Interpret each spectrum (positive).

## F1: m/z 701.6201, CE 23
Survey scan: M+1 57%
peak(333.2763, 19) (C20H38NaO2+)
peak(369.3510, 1) (C27H45+)
peak(701.6194, 100) (precursor)
What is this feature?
A weak lead: CE 20:1, C47H82O2, [M+Na]+. Observed at 12.8 min.

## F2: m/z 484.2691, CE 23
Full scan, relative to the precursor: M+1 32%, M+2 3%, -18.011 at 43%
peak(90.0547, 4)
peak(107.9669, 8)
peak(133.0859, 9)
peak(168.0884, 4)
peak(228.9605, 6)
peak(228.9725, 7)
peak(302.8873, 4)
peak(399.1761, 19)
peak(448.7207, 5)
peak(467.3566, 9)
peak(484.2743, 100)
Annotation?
No annotation. Observed at 12.9 min.

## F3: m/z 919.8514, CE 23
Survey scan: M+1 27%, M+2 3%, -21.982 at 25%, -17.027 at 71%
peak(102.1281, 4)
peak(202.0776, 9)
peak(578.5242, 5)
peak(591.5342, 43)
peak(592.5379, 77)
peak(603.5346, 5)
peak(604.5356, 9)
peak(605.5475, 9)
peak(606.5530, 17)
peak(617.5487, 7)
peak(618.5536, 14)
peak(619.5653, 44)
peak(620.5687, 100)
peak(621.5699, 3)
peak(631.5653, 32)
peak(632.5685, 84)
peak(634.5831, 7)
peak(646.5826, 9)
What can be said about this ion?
Ion formula C58H112NO6+; adduct and structure open. What was isolated is the M+1 isotope of that ion. Observed at 12.9 min.

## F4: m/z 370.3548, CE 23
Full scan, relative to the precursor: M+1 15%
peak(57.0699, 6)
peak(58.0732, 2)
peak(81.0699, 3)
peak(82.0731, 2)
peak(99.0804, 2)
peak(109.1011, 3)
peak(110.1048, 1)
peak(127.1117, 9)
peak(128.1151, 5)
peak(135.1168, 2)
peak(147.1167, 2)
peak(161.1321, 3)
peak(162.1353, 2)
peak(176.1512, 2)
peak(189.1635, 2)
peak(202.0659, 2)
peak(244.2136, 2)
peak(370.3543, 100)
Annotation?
Ion formula C27H45+; adduct and structure open. What was isolated is the M+1 isotope of that ion. Observed at 12.7 min.

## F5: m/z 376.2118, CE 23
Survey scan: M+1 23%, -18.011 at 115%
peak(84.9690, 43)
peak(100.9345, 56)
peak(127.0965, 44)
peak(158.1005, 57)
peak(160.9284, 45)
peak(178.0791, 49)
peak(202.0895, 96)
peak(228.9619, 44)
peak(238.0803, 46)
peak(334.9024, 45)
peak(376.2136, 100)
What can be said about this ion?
Tentative composition C21H30NO5+. A better scan would help confirm this. Much of the strong signal is not assigned to this ion. Observed at 12.8 min.

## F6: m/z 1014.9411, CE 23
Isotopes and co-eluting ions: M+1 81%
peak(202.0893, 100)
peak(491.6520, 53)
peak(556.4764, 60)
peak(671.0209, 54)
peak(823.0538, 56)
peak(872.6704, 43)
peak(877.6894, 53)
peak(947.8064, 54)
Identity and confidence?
Tentative composition C65H124NO6+. Much of the strong signal is not assigned to this ion. Observed at 12.8 min.

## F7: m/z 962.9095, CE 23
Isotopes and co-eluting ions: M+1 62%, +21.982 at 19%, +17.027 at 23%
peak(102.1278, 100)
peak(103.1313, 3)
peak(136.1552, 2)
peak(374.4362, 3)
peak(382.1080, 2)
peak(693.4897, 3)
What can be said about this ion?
Tentative composition C61H120NO6+. Class: Glycerolipids. Observed at 12.8 min.

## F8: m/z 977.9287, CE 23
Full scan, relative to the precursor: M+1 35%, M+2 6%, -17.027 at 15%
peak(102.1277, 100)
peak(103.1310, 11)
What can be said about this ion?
Tentative composition C62H122NO6+. What was isolated is the M+1 isotope of that ion. Observed at 12.8 min.

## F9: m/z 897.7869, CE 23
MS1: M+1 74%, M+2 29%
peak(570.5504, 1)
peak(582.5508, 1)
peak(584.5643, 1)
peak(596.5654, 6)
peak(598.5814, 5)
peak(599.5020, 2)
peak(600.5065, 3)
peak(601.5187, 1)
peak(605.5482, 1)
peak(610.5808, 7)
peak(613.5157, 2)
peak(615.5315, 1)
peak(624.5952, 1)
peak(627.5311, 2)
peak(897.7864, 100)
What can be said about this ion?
Tentative composition C56H106NaO6+. Observed at 12.8 min.

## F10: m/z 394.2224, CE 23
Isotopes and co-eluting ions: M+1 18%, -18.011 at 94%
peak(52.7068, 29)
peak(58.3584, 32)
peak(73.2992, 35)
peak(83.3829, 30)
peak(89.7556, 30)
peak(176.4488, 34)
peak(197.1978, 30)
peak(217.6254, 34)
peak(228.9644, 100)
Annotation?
Tentative composition C21H32NO6+. A better scan would help confirm this. Much of the strong signal is not assigned to this ion. Observed at 12.8 min.

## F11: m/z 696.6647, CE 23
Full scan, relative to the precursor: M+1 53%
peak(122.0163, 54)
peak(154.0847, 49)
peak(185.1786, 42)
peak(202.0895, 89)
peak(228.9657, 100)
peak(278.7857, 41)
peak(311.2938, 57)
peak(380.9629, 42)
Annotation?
Tentative composition C47H86NO2+. A better scan would help confirm this. Observed at 12.8 min.

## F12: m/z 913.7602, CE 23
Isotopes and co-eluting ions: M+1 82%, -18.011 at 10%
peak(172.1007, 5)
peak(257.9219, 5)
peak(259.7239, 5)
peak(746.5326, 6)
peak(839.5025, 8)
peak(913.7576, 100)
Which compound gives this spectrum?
Ion formula C56H106KO6+; adduct and structure open. This ion alone may not settle the call. Observed at 12.8 min.

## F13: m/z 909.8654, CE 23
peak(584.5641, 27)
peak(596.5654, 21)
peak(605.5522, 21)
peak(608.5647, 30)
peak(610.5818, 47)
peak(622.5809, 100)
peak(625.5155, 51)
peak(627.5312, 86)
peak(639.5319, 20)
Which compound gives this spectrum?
Ion formula C57H114NO6+; adduct and structure open. What was isolated is the M+1 isotope of that ion. The spectrum may be mixed. Observed at 12.8 min.

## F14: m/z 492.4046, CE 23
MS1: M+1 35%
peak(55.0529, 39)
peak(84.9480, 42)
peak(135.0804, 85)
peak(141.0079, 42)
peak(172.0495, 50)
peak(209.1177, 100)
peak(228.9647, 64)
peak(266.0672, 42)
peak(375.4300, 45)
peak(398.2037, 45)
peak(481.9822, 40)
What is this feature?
Tentative composition C30H54NO4+. Much of the strong signal is not assigned to this ion. Observed at 12.8 min.

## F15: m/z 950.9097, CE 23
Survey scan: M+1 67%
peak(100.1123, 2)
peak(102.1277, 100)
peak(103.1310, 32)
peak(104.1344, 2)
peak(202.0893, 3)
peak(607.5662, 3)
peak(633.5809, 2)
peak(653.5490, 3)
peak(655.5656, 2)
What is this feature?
Tentative composition C60H120NO6+. Observed at 12.8 min.

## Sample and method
Sample origin: Homo sapiens
Mass spectrometer: Thermo Orbitrap Exploris 240
Study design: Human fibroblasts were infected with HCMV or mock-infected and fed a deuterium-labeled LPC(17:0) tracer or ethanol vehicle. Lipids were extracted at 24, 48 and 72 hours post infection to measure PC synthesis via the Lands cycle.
Treatment: mock infection
Strain: HFF-hTERT fibroblasts
Material: cultured fibroblast cells
Time: 24 hours post infection
This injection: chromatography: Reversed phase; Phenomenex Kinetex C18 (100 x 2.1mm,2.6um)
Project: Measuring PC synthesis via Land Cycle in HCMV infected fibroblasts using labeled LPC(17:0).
